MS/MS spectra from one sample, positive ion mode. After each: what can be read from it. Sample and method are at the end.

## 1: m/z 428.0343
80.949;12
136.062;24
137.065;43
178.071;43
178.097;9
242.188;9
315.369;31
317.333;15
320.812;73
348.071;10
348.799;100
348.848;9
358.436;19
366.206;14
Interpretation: Tentative composition C10H16N5O10P2+. This scan alone may not settle the call. Some main peaks are unassigned, so the spectrum may be mixed. Retention time: 3.2 min.

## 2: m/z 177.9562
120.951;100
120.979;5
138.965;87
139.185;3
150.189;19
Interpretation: Reads as inorganic or metal-containing ion. Estimated probability 0.65. Retention time: 3.2 min.

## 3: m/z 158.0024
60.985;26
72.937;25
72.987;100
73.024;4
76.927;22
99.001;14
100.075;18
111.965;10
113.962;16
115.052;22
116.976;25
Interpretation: Reads as inorganic or metal-containing ion. Estimated probability 0.80. Retention time: 3.2 min.

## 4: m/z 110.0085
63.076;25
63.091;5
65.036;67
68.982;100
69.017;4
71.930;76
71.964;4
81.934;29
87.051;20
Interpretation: Reads as inorganic or metal-containing ion. Estimated probability 0.80. Retention time: 3.3 min.

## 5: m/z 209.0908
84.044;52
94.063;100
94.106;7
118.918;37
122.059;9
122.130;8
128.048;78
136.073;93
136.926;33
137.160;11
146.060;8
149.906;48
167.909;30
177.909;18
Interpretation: Ion formula C10H13N2O3+; adduct and structure open. This scan alone may not settle the call. Some main peaks are unassigned, so the spectrum may be mixed. Retention time: 3.3 min.

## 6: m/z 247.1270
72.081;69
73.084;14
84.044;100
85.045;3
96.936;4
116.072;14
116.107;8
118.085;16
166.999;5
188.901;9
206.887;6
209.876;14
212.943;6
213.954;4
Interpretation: [M+H]+ of C10H18N2O5; a weak lead is Val-Glu, CC(C)C(N)C(=O)NC(CCC(=O)O)C(=O)O or something close to it. Likely class: Carboxylic acids and derivatives. This scan alone may not settle the call. Estimated probability 0.67. Retention time: 3.3 min.
Possible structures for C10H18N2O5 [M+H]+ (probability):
0.31 Val-Glu, CC(C)C(N)C(=O)NC(CCC(=O)O)C(=O)O
0.21 gamma-glutamylvaline, CC(C)C(NC(=O)CCC(N)C(=O)O)C(=O)O
0.48 not listed
Assigned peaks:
72.081 C4H10N+
84.044 C4H6NO+
116.107 C6H14NO+
118.085 C5H12NO2+

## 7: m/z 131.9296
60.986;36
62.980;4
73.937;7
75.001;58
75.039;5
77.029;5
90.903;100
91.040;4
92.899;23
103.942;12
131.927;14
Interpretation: Reads as inorganic or metal-containing ion. Estimated probability 0.80. Retention time: 3.3 min.

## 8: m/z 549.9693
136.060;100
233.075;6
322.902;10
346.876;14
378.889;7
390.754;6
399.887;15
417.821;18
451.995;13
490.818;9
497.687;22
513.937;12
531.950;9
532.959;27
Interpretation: Reads as inorganic or metal-containing ion. Estimated probability 0.65. Retention time: 3.3 min.

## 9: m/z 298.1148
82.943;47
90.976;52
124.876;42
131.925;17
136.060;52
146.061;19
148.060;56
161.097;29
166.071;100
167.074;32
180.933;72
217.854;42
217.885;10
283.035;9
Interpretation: Ion formula C11H16N5O5+; adduct and structure open. Some main peaks are unassigned, so the spectrum may be mixed. Retention time: 3.3 min.

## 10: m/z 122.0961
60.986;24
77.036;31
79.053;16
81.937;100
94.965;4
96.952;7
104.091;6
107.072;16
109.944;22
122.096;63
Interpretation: Tentative composition C8H12N+. This scan alone may not settle the call. Some main peaks are unassigned, so the spectrum may be mixed. Retention time: 3.3 min.

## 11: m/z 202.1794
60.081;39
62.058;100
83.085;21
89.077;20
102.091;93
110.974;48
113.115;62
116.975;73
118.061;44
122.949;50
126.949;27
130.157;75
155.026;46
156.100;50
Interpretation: Tentative composition C11H24NO2+. This scan alone may not settle the call. Some main peaks are unassigned, so the spectrum may be mixed. Retention time: 3.3 min.

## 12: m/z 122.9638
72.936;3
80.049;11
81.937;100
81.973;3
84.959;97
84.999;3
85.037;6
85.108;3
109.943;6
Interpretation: Reads as inorganic or metal-containing ion. Estimated probability 0.80. Retention time: 3.4 min.

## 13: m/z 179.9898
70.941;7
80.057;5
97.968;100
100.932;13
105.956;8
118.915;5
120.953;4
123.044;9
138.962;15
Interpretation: Reads as inorganic or metal-containing ion. Estimated probability 0.80. Retention time: 3.4 min.

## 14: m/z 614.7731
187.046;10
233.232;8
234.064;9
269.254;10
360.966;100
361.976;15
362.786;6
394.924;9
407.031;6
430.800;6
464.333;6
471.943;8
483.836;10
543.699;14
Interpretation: Reads as inorganic or metal-containing ion. Estimated probability 0.65. Retention time: 3.4 min.

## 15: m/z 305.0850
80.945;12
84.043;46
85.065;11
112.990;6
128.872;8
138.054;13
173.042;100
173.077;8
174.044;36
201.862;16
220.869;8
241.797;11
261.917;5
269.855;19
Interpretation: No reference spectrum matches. No formula scored well. Neutral losses: C5H8O4 to 173.042. Retention time: 3.6 min.

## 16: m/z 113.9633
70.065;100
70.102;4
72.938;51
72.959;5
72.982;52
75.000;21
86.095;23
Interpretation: Reads as inorganic or metal-containing ion. This scan alone may not settle the call. Estimated probability 0.62. Retention time: 3.6 min.

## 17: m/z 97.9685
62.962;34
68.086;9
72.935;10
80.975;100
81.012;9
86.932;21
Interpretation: Reads as inorganic or metal-containing ion. This scan alone may not settle the call. Estimated probability 0.78. Retention time: 3.6 min.

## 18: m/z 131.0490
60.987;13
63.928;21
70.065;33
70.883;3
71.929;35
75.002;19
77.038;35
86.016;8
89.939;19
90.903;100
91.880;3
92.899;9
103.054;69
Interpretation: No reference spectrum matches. No formula scored well. Neutral losses: CO to 103.054. Retention time: 3.6 min.

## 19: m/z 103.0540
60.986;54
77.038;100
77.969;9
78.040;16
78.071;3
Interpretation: Tentative composition C8H7+. This scan alone may not settle the call. Estimated probability 0.89. Retention time: 3.6 min.
Assigned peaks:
77.038 C6H5+ (loss of C2H2)

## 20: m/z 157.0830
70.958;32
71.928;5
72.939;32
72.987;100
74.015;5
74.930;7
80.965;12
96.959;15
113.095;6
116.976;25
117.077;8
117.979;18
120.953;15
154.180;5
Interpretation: Reads as inorganic or metal-containing ion. Estimated probability 0.80. Retention time: 3.7 min.

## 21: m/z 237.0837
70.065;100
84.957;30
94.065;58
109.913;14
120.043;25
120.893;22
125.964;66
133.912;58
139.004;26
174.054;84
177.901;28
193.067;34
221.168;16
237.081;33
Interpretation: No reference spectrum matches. No formula scored well. Retention time: 3.7 min.

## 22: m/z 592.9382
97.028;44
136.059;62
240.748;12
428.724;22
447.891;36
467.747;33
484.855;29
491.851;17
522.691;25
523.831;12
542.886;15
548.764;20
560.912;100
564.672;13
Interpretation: Reads as inorganic or metal-containing ion. Estimated probability 0.65. Retention time: 3.7 min.

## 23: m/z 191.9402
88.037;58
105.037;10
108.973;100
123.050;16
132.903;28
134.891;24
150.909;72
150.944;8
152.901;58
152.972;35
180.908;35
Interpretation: Reads as inorganic or metal-containing ion. Estimated probability 0.65. Retention time: 3.8 min.

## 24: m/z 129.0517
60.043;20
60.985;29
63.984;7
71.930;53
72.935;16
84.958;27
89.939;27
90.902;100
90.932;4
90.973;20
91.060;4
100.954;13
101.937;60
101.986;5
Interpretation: Reads as inorganic or metal-containing ion. This scan alone may not settle the call. Estimated probability 0.78. Retention time: 3.8 min.

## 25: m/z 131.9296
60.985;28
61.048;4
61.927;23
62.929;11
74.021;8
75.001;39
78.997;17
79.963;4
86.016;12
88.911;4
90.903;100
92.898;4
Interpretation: Reads as inorganic or metal-containing ion. Estimated probability 0.80. Retention time: 3.8 min.

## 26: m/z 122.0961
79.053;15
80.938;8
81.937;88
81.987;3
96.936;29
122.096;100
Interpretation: Tentative composition C8H12N+. This scan alone may not settle the call. Some main peaks are unassigned, so the spectrum may be mixed. Retention time: 3.8 min.

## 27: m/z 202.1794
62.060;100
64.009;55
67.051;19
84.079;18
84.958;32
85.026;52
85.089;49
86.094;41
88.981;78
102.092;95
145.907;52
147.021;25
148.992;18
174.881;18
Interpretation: Tentative composition C11H24NO2+. Some main peaks are unassigned, so the spectrum may be mixed. Retention time: 3.8 min.

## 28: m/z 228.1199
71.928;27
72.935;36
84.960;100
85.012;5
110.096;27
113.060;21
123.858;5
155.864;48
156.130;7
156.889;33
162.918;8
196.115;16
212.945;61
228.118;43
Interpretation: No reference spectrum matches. No formula scored well. Retention time: 3.9 min.

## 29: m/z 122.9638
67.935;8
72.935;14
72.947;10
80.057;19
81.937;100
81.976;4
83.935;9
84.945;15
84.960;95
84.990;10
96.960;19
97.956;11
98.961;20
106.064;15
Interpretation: Reads as inorganic or metal-containing ion. Estimated probability 0.80. Retention time: 3.9 min.

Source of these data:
Organism: Homo sapiens
Acquired on: 6540 Q-TOF LC/MS
Time: 16 h
Treatment: IL-12/IL-18 plus anti-CD3/CD28
Material: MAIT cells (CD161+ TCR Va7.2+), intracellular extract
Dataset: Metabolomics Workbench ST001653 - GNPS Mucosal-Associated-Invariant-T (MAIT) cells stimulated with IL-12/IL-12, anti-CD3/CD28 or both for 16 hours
